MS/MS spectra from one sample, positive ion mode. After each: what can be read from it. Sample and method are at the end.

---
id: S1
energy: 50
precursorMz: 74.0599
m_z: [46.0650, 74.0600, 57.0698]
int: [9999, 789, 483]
annotation: ["C2H8N+ loss of CO", "C3H8NO+ (precursor)", null]
Annotation: Likely formula C3H7NO ([M+H]+, ion C3H8NO+). The spectrum may be mixed. Retention time: 8.8 min.
Possible structures for C3H7NO [M+H]+ (probability): Dimethylformamide, CN(C)C=O: 0.49; N-Methylacetamide, CNC(C)=O: 0.11; something else: 0.40

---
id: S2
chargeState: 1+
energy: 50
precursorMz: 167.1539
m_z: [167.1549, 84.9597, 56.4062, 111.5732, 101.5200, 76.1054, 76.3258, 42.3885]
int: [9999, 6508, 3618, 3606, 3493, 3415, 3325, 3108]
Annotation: Ion formula C10H19N2+; adduct and structure open. This scan alone may not settle the call. Some main peaks are unassigned, so the spectrum may be mixed. The spectrum may be mixed. Retention time: 8.8 min.

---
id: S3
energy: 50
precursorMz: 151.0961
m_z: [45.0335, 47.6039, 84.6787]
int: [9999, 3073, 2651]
annotation: ["C2H5O+", null, null]
Annotation: Tentatively Triethylene glycol, OCCOCCOCCO (C6H14O4, [M+H]+). Likely class: Organooxygen compounds. This scan alone may not settle the call. Retention time: 8.8 min.
Possible structures for C6H14O4 [M+H]+ (probability): Triethylene glycol, OCCOCCOCCO: 0.58; 1-[1-(1-hydroxyethoxy)ethoxy]ethanol, CC(O)OC(C)OC(C)O: 0.05; something else: 0.37

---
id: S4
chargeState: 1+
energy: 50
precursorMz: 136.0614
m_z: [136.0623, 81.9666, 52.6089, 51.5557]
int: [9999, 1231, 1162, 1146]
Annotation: Ion formula C5H6N5+; adduct and structure open. This scan alone may not settle the call. Retention time: 8.8 min.

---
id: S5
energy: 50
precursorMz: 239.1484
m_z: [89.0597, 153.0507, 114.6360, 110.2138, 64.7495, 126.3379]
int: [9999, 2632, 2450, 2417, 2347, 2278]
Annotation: Ion formula C10H23O6+; adduct and structure open. This scan alone may not settle the call. Some main peaks are unassigned, so the spectrum may be mixed. Retention time: 8.9 min.

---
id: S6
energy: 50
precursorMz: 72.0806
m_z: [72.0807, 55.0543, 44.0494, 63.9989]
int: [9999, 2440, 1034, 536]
annotation: ["C4H10N+ (precursor)", "C4H7+ loss of NH3", "C2H6N+ loss of C2H4", null]
Annotation: Likely formula C4H9N ([M+H]+, ion C4H10N+). Retention time: 8.9 min.

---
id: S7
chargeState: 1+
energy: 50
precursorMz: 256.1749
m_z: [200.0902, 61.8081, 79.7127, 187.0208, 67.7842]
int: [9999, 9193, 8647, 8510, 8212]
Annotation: Best ion formula, uncertain: C10H26NO6+. This ion alone may not settle the call. Some main peaks are unassigned, so the spectrum may be mixed. Retention time: 8.9 min.

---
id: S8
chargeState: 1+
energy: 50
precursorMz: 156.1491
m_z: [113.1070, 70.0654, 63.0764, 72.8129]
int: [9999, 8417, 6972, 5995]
annotation: ["C6H13N2+ loss of C2H5N", "C4H8N+ loss of C4H10N2", null, null]
Annotation: Ion formula C8H18N3+; adduct and structure open. Retention time: 8.9 min.

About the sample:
Instrument: Thermo Orbitrap Exploris 240
Sample: run type: blank
Data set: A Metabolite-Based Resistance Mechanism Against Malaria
